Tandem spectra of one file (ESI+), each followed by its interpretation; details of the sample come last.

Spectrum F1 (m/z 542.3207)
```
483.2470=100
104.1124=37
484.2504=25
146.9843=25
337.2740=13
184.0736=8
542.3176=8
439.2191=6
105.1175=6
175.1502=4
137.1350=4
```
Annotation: Ion formula probably C26H50NNaO7P+. Elutes at 5.8 min.

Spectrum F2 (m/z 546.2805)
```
207.9990=100 = C3H8NNaO6P+
339.2897=47
184.0766=28 = C12H10NO+
340.2903=18
121.1051=10
363.2787=9
112.1159=9
525.7618=8
128.0344=8 = C5H6NO3+
494.0092=8
337.2652=7
129.0588=7
189.0884=7 = C10H14NaO2+
476.2067=7 = C19H36NNaO9P+ (loss of C5H10)
209.0059=7
107.0663=7
173.0802=7 = C6H14NaO4+
273.2585=7
```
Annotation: A weak lead: PS O-18:1, C24H46NO9P, [M+Na]+. This ion alone may not settle the call. Estimated probability 0.68. Elutes at 5.9 min.

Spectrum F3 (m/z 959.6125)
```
339.2894=100 = C21H39O3+
480.3077=84
340.2942=23
462.2989=23 = C23H45NO6P+
481.3130=16
308.2969=8 = C20H38NO+
419.2555=8
216.0633=7 = C5H15NO6P+
463.3000=5
341.2947=5
265.2554=4 = C18H33O+
```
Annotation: Ion formula probably C46H93N2O14P2+. Class: Glycerophospholipids. Estimated probability 0.78. Elutes at 6.1 min.

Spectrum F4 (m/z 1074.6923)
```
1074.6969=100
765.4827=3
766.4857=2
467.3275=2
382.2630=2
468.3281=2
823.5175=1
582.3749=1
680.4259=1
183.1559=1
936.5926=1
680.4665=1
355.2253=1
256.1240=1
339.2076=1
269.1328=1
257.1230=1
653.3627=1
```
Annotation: [M+Na]+ of C51H93N11O12; a weak lead is CCCCCCCC(=O)NC(C)(CC)C(=O)NCC(=O)NC(C(=O)NC(C)(C)C(=O)NCC(=O)NCC(=O)NC(C(=O)NC(C)(C)C(=O)NCC(=O)NC(C(=O)NC(CO)CC(C)C)C(C)CC)C(C)C)C(C)C or something close to it. This ion alone may not settle the call. Estimated probability 0.51. Elutes at 6.4 min.

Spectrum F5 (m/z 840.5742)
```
544.3376=100
485.2632=82
146.9854=39 = C4H4O4P+
545.3421=23
383.2379=18
184.0754=17
486.2728=16
270.1432=16
271.1309=16 = C10H24O6P+
339.2887=11
468.2747=11 = C21H43NO8P+
544.2709=8 = C26H43NO9P+
272.1304=8 = C16H18NO3+
369.2191=7 = C20H34O4P+
475.2201=7
487.2621=7
384.2247=7
510.3116=6
```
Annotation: Ion formula probably C46H83NO10P+. Estimated probability 0.58. Elutes at 6.1 min.

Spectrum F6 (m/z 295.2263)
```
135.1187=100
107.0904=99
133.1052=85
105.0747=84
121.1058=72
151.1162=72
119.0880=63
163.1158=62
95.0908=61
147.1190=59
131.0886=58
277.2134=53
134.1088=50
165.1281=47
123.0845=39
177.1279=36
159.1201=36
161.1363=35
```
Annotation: Ion formula C18H31O3+; adduct and structure open. This scan alone may not settle the call. Some main peaks are unassigned, so the spectrum may be mixed. Elutes at 6.2 min.

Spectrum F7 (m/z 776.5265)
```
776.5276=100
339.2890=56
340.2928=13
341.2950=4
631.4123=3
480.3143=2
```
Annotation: Ion formula probably C38H71N7NaO8+. This ion alone may not settle the call. Estimated probability 0.65. Elutes at 6.0 min.

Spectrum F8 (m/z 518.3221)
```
459.2487=100 = C21H41NaO7P+ (loss of C3H9N)
184.0752=52
146.9844=32 = C4H4O4P+
313.2738=26 = C19H37O3+
104.1117=23
460.2516=17
518.3205=11 = precursor
475.2144=7
461.2501=7
415.2238=4 = C19H37NaO6P+
125.0015=4
```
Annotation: A weak lead: LPC 16:0, C24H50NO7P, [M+Na]+. Estimated probability 0.67. Elutes at 6.0 min.

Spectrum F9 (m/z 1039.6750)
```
184.0756=100 = C12H10NO+
520.3415=26
521.3458=10
542.3159=8
185.0766=5
```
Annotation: Ion formula probably C52H101N2O14P2+. Estimated probability 0.78. Elutes at 5.8 min.

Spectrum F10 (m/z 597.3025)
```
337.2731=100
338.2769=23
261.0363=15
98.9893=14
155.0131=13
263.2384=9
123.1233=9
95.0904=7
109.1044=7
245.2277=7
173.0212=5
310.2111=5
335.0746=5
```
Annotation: Ion formula probably C27H50O12P+. This scan alone may not settle the call. Elutes at 5.6 min.

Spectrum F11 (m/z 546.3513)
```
487.2798=100 = C23H45NaO7P+ (loss of C3H9N)
104.1133=69
146.9849=30 = C4H4O4P+
341.3065=27 = C21H41O3+
488.2820=23
184.0748=21
137.1350=8
546.3563=8 = precursor
443.2497=6
194.1061=5
165.1026=5
386.1669=4
140.0801=4
248.1725=4
489.2685=4
203.0145=4
464.9611=4
```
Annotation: Likely the lipid LPC 18:0 (C26H54NO7P, [M+Na]+). This scan alone may not settle the call. Estimated probability 0.73. Elutes at 6.6 min.

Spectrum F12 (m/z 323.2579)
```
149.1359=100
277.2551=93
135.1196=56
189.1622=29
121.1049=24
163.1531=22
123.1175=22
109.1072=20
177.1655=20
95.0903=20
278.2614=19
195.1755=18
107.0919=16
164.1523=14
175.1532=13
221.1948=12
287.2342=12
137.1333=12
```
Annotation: Ion formula C20H35O3+; adduct and structure open. This scan alone may not settle the call. Some main peaks are unassigned, so the spectrum may be mixed. Elutes at 5.8 min.

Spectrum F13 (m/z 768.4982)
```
282.1816=100
768.5009=28 = precursor
197.1303=27 = C10H17N2O2+
395.2629=27 = C15H35N6O6+
374.2395=17
283.1835=17
169.1388=16
367.2710=13
257.1268=12
228.1735=11
356.2247=10
339.2020=9
750.4908=8 = C36H64N9O8+ (loss of H2O)
199.1453=8 = C10H19N2O2+
319.2250=7
184.0719=7 = C7H10N3O3+
246.1804=7
118.1330=7
```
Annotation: Ion formula probably C36H66N9O9+. Estimated probability 0.55. Elutes at 6.5 min.

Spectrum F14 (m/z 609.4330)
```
211.1457=100 = C11H19N2O2+
324.2298=97 = C17H30N3O3+
409.2769=34 = C16H37N6O6+
183.1520=34
201.1598=25
212.1485=11
325.2257=11 = C16H29N4O3+
410.2771=11 = C20H36N5O4+
339.2860=9
184.1617=7
310.2158=7
```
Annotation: Likely formula C31H56N6O6 ([M+H]+, ion C31H57N6O6+). Estimated probability 0.80. Elutes at 5.9 min.
Chance of each structure for C31H56N6O6 [M+H]+: CCC(C)C(NC(=O)C1CCCN1)C(=O)NC(CC(C)C)C(=O)NC(C)(C)C(=O)N1CCCC1C(=O)NC(CO)C(C)C: 12%; none of these: 88%

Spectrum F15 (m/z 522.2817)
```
184.0748=100 = C5H15NO4P+
337.2695=100
167.9827=48
185.9896=41
173.0205=30
124.9411=29
338.2758=27
98.9922=19
350.2669=19
155.0146=17
245.2272=15 = C18H29+
107.0887=13
263.2369=12 = C18H31O+
149.1360=12
175.1533=9
461.2084=9
106.0579=9
142.9520=8
```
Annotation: A weak lead: LPS 18:2, C24H44NO9P, [M+H]+. This scan alone may not settle the call. Estimated probability 0.69. Elutes at 5.7 min.

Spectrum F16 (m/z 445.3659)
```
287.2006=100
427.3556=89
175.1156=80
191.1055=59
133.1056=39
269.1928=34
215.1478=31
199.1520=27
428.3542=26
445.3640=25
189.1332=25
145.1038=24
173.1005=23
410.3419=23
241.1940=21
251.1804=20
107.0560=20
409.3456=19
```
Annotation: Ion formula probably C29H49O3+. This scan alone may not settle the call. Some main peaks are unassigned, so the spectrum may be mixed. Elutes at 6.6 min.

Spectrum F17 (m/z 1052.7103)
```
467.3199=100
382.2677=50
680.4362=45
581.3630=37
765.4840=36
283.2020=27
582.3683=22
468.3252=19
822.5188=19
681.4354=18
524.3438=17
823.5219=16 = C41H71N6O11+
766.4931=12
354.2738=11
525.3380=10
822.4740=10 = C38H64N9O11+
935.5934=9 = C45H79N10O11+
935.6504=8
```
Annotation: [M+H]+ of C51H93N11O12; a weak lead is CCCCCCCC(=O)NC(C)(CC)C(=O)NCC(=O)NC(C(=O)NC(C)(C)C(=O)NCC(=O)NCC(=O)NC(C(=O)NC(C)(C)C(=O)NCC(=O)NC(C(=O)NC(CO)CC(C)C)C(C)CC)C(C)C)C(C)C or something close to it. Class: Polypeptides. Estimated probability 0.52. Elutes at 6.4 min.
Chance of each structure for C51H93N11O12 [M+H]+: CCCCCCCC(=O)NC(C)(CC)C(=O)NCC(=O)NC(C(=O)NC(C)(C)C(=O)NCC(=O)NCC(=O)NC(C(=O)NC(C)(C)C(=O)NCC(=O)NC(C(=O)NC(CO)CC(C)C)C(C)CC)C(C)C)C(C)C: 31%; Hypocrin NPDG G, CCCCCCCC(=O)NC(C)(C)C(=O)NCC(=O)NC(CC(C)C)C(=O)NC(C)(C)C(=O)NCC(=O)NCC(=O)NC(C(=O)NC(C)(C)C(=O)NCC(=O)NC(C(=O)NC(CO)CC(C)C)C(C)CC)C(C)C: 4%; none of these: 65%

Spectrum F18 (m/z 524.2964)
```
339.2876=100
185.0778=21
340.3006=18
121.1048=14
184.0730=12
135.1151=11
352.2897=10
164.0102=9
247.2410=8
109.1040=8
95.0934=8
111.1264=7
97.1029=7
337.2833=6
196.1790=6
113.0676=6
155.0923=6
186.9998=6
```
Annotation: Ion formula C24H47NO9P+; adduct and structure open. This scan alone may not settle the call. Elutes at 5.9 min.

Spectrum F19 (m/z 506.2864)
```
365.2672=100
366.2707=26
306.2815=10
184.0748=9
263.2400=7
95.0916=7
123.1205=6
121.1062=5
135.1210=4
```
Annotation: Ion formula probably C24H45NO8P+. This scan alone may not settle the call. Elutes at 6.0 min.

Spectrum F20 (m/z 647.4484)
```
207.1009=100 = C10H16NaO3+
335.2187=14
208.1040=11
247.1313=7 = C13H20NaO3+
351.1847=6
369.1960=4
317.2076=4
```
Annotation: Ion formula C36H64NaO8+; adduct and structure open. This scan alone may not settle the call. Estimated probability 0.90. Elutes at 6.2 min.

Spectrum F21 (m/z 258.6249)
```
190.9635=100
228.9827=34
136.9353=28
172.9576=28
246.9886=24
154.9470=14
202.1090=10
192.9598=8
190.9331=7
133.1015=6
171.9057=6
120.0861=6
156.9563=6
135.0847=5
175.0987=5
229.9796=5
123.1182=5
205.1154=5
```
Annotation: Likely inorganic or metal-containing ion. Estimated probability 0.80. Elutes at 5.7 min.

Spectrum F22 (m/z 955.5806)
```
337.2740=100 = C21H37O3+
478.2910=57
338.2780=22
479.2986=11
460.2784=9
417.2384=8
333.2017=6
212.1079=5 = C14H14NO+
461.2850=4
```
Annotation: Ion formula probably C46H89N2O14P2+. Class: Glycerophospholipids. Estimated probability 0.82. Elutes at 5.8 min.

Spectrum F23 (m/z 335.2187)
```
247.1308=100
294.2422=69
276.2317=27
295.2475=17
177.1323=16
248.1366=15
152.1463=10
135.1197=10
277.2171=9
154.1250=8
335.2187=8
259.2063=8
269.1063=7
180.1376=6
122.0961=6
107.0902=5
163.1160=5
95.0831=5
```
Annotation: A weak lead: FA 18:2;O2, C18H32O4, [M+Na]+. Elutes at 6.2 min.

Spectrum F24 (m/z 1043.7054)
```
184.0753=100 = C5H15NO4P+
544.3363=42
522.3502=42
485.2653=17
523.3563=13
120.0869=12
339.2894=10 = C21H39O3+
545.3470=10
146.9847=9 = C4H4O4P+
104.1105=8
128.0853=6
368.2512=6
486.2802=6
454.2928=6 = C21H45NO7P+
601.3445=6
240.0984=5
367.2427=5
283.1507=5
```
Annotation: Ion formula probably C52H105N2O14P2+. This scan alone may not settle the call. Estimated probability 0.88. Elutes at 6.1 min.

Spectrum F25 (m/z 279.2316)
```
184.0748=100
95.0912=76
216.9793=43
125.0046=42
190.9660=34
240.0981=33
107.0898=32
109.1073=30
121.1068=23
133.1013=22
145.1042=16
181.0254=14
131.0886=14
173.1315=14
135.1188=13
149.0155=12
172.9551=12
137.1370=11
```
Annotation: Fragments with one fitting formula: 133.1013 C10H13+. Elutes at 6.0 min.

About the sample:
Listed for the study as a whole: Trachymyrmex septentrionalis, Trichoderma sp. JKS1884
MS platform: maXis
This injection: extract: dichloromethane:methanol 2:1; treatment: untreated (dry); time: day 0; material: ants
Dataset: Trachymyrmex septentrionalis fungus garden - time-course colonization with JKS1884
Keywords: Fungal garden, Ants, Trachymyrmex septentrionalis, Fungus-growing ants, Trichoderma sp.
